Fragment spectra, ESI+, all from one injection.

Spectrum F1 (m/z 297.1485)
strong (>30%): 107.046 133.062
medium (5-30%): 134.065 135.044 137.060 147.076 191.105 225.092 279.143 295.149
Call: Ion formula probably C19H21O3+. A better scan would help confirm this. Much of the strong signal is not assigned to this ion. RT 187 s.

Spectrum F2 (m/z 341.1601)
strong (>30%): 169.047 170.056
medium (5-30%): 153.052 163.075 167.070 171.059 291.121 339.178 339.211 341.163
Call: Ion C17H25O7+, likely [M+H]+ of C17H24O7; structure open. Estimated probability 0.83. RT 170 s.
Peak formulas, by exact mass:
- 153.052: C8H9O3+ (loss of C9H16O4)
- 163.075: C10H11O2+ (loss of C7H14O5)
- 167.070: C9H11O3+ (loss of C8H14O4)
- 169.047: C8H9O4+ (loss of C9H16O3)
- 291.121: C16H19O5+ (loss of CH6O2)

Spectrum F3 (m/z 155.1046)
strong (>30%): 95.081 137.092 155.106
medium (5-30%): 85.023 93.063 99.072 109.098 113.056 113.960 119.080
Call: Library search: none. No confident formula. Mass differences fit CH2O2 to 109.098. RT 187 s.

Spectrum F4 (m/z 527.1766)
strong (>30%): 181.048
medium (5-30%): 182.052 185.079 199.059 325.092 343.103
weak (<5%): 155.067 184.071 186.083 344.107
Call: Tentatively COc1cc(C(=O)OCC2OC(Oc3cc(OC)c(OC)c(OC)c3)C(O)C(O)C2O)cc(OC)c1O or a related isomer (C24H30O13, [M+H]+). Class: Tannins. Estimated probability 0.53. RT 172 s.
Ranked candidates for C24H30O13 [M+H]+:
- COc1cc(C(=O)OCC2OC(Oc3cc(OC)c(OC)c(OC)c3)C(O)C(O)C2O)cc(OC)c1O, p=12%
- COc1cc(OC)c(OC2OC(COC(=O)c3cc(OC)c(O)c(OC)c3)C(O)C(O)C2O)c(OC)c1 (in silico), p=4%
- none of these, p=84%
Peak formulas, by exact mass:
- 181.048: C9H9O4+
- 185.079: C9H13O4+
- 199.059: C9H11O5+
- 325.092: C15H17O8+
- 343.103: C15H19O9+ (loss of C9H12O4)

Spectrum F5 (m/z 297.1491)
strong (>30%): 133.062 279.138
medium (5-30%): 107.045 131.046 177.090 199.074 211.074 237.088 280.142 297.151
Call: Ion C19H21O3+, likely [M+H]+ of C19H20O3; structure open. Estimated probability 0.80. RT 175 s.
Peak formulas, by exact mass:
- 177.090: C11H13O2+ (loss of C8H8O)
- 199.074: C13H11O2+ (loss of C6H10O)
- 211.074: C14H11O2+ (loss of C5H10O)
- 237.088: C16H13O2+ (loss of C3H8O)
- 279.138: C19H19O2+ (loss of H2O)

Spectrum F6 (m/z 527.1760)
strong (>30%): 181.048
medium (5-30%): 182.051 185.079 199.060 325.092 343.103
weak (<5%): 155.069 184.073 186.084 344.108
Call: Tentatively COc1cc(C(=O)OCC2OC(Oc3cc(OC)c(OC)c(OC)c3)C(O)C(O)C2O)cc(OC)c1O or a related isomer (C24H30O13, [M+H]+). Class: Tannins. Estimated probability 0.53. RT 171 s.
Ranked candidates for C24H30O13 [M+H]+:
- COc1cc(C(=O)OCC2OC(Oc3cc(OC)c(OC)c(OC)c3)C(O)C(O)C2O)cc(OC)c1O, p=12%
- COc1cc(OC)c(OC2OC(COC(=O)c3cc(OC)c(O)c(OC)c3)C(O)C(O)C2O)c(OC)c1 (in silico), p=4%
- none of these, p=84%
Peak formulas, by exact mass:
- 181.048: C9H9O4+
- 185.079: C9H13O4+
- 199.060: C9H11O5+
- 325.092: C15H17O8+
- 343.103: C15H19O9+ (loss of C9H12O4)

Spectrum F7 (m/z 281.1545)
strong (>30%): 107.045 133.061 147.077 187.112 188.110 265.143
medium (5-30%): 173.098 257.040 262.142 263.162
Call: Ion formula probably C19H21O2+. A better scan would help confirm this. Much of the strong signal is not assigned to this ion. RT 181 s.

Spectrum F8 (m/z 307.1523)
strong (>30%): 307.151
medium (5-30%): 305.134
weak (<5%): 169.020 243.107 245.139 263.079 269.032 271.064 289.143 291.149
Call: Ion formula probably C15H24NaO5+. A better scan would help confirm this. RT 171 s.

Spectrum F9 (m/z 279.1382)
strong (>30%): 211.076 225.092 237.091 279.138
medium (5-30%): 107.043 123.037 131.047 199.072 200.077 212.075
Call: Ion formula probably C19H19O2+. Estimated probability 0.72. RT 175 s.
Ranked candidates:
- Oc1ccc2cc1Oc1ccc(cc1)CCC=CC=CC2 as [M+H]+, p=14%
- 5-phenyl-2-prop-2-enoxy-3-prop-2-enylbenzaldehyde, C=CCOc1c(C=O)cc(-c2ccccc2)cc1CC=C as [M+H]+, p=4%
- Chiricanine B, CC1(C)Oc2cc(C=Cc3ccccc3)cc(O)c2CC1O as [M+H-H2O]+, p=3%
- none of these, p=79%
Peak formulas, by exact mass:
- 131.047: C9H7O+ (loss of C10H12O)
- 211.076: C14H11O2+ (loss of C5H8)
- 225.092: C15H13O2+ (loss of C4H6)
- 237.091: C16H13O2+ (loss of C3H6)
- 279.138: C19H19O2+ precursor

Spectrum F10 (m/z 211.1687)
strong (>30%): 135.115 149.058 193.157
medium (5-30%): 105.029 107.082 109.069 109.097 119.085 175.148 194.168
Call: Ion formula probably C13H23O2+. Much of the strong signal is not assigned to this ion. RT 167 s.

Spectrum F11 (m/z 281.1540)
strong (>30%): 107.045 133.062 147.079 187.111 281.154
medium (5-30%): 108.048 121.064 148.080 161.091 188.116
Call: Ion formula probably C19H21O2+. A better scan would help confirm this. Much of the strong signal is not assigned to this ion. RT 180 s.

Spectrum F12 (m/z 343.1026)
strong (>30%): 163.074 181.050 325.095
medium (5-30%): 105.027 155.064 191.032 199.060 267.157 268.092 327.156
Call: Ion formula probably C15H19O9+. A better scan would help confirm this. Estimated probability 0.77. RT 172 s.
Peak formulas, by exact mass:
- 163.074: C10H11O2+ (loss of C5H8O7)
- 181.050: C9H9O4+ (loss of C6H10O5)
- 191.032: C10H7O4+ (loss of C5H12O5)
- 199.060: C9H11O5+ (loss of C6H8O4)

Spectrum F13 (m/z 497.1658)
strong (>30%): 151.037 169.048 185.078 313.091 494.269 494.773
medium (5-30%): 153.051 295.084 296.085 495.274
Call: Tentatively COc1cc(C(=O)OCC2OC(Oc3cc(OC)c(OC)c(OC)c3)C(O)C(O)C2O)ccc1O or a related isomer (C23H28O12, [M+H]+). Much of the strong signal is not assigned to this ion. RT 174 s.

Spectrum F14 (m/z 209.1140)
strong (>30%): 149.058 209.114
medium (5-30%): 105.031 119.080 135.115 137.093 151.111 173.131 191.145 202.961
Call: Ion formula probably C10H18NaO3+. A better scan would help confirm this. Estimated probability 0.78. RT 186 s.
Peak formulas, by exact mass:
- 105.031: C5H6NaO+ (loss of C5H12O2)
- 137.093: C7H14NaO+ (loss of C3H4O2)
- 149.058: C7H10NaO2+ (loss of C3H8O)
- 151.111: C10H15O+ (loss of H3NaO2)
- 209.114: C10H18NaO3+ precursor

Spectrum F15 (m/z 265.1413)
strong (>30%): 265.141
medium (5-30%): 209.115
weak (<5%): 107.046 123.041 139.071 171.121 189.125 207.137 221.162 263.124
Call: Ion formula probably C15H21O4+. A better scan would help confirm this. RT 170 s.

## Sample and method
Source: Homo sapiens
Instrument: maXis
Study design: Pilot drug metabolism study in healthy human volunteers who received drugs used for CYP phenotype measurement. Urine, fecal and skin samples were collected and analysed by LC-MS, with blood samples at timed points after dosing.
Material: skin
Clinical group: healthy
Title: DrugMetabolism
